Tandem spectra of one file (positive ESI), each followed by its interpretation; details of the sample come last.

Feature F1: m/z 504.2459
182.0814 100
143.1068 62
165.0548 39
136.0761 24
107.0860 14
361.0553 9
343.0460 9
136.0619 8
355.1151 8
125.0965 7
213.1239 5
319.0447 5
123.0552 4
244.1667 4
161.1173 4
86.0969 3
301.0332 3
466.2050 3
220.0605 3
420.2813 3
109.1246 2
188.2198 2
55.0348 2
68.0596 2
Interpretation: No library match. No confident formula. Low-mass fragments fit 143.1068 C8H15O2+, 136.0761 C8H10NO+, 136.0619 C5H6N5+, 125.0965 C8H13O+, 107.0860 C8H11+. Elutes at 115 s.

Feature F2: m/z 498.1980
182.0813 100 C9H12NO3+
165.0547 40 C9H9O3+
136.0759 24 C8H10NO+
137.0598 13 C8H9O2+
142.0868 6 C7H12NO2+
118.0863 6 C5H12NO2+
333.7689 2
123.0445 2
Interpretation: Tentative composition C23H32NO11+. Elutes at 116 s.

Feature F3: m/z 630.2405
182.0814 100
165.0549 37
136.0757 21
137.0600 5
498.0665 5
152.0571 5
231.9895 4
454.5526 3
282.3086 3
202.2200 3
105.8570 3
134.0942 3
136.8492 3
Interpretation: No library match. Ranked ion formulas (unconfirmed): C29H44NO10S2+ (score 0.50, explains 73%). Elutes at 116 s.

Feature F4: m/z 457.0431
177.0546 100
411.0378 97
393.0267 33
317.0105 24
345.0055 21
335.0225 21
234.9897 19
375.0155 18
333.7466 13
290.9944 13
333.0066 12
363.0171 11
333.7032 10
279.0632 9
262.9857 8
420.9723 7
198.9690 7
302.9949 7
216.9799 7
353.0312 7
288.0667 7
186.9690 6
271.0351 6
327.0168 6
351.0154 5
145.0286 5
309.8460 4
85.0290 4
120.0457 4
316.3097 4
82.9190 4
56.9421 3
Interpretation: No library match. Ranked ion formulas (unconfirmed): C18H17O12S+ (score 0.58, explains 81%); C21H14ClN2O8+ (score 0.09, explains 82%). Assuming C18H17O12S+: main product ions: 411.0378 C17H15O10S+, 393.0267 C17H13O9S+, 375.0155 C17H11O8S+, 363.0171 C16H11O8S+, 345.0055 C16H9O7S+, 335.0225 C15H11O7S+, 333.0066 C15H9O7S+, 327.0168 C13H11O8S+, 317.0105 C15H9O6S+, 262.9857 C8H7O8S+, 234.9897 C7H7O7S+, 216.9799 C7H5O6S+, 177.0546 C10H9O3+, 145.0286 C9H5O2+, 85.0290 C4H5O2+. Mass differences fit CH2O2 to 411.0378, CH2O2 + H2O to 393.0267. Elutes at 207 s.

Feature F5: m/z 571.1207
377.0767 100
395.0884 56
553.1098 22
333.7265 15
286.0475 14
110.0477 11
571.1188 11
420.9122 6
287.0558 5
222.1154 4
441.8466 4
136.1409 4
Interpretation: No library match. Ranked ion formulas (unconfirmed): C26H23N2O13+ (score 0.15, explains 77%). Mass differences fit H2O to 553.1098, C6H8O6 to 395.0884. Elutes at 236 s.

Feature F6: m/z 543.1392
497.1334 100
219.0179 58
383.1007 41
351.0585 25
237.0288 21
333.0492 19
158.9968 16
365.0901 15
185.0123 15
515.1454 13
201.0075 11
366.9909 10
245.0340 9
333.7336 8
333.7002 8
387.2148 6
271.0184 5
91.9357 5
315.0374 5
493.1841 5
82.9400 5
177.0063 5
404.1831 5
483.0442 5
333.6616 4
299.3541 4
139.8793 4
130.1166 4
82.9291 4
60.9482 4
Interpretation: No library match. No confident formula. Mass differences fit CO to 515.1454, CH2O2 to 497.1334. Elutes at 289 s.

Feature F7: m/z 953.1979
301.0709 100 C16H13O6+
331.0814 78 C17H15O7+
477.1032 30 C22H21O12+
507.1133 27 C23H23O13+
271.0601 27 C15H11O5+
447.0931 9 C21H19O11+
Interpretation: Tentative composition C44H41O24+. Elutes at 296 s.

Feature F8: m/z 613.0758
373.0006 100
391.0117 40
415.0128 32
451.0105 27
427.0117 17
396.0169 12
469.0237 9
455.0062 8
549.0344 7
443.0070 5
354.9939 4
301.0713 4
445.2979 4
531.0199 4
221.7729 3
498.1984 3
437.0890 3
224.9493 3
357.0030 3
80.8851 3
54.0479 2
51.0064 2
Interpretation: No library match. Ranked ion formulas (unconfirmed): C16H26N2O21P+ (score 0.09, explains 86%). Elutes at 304 s.

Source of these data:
Source: Harpagophytum procumbens
Mass spectrometer: Orbitrap Fusion
Setting: botanical garden, adult live plants
Material: flower
Data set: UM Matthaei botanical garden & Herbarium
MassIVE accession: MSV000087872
